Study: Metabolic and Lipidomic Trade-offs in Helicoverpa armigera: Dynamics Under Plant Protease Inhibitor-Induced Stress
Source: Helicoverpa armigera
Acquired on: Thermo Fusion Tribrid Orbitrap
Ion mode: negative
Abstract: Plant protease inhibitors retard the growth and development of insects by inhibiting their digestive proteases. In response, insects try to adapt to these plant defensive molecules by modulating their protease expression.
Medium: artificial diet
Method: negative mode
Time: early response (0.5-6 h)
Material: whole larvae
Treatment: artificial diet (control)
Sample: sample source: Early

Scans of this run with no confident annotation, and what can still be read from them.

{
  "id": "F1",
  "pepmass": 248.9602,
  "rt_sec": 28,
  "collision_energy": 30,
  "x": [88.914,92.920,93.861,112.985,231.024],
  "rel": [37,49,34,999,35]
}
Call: Likely inorganic or metal-containing ion.

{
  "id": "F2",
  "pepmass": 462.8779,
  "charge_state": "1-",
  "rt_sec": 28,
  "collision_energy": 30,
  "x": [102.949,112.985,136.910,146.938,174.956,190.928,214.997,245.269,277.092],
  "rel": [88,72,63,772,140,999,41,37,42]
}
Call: Likely inorganic or metal-containing ion.

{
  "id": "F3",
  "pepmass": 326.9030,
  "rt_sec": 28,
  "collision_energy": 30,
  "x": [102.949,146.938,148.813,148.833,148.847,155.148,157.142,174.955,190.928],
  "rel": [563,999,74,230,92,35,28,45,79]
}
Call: Likely inorganic or metal-containing ion.
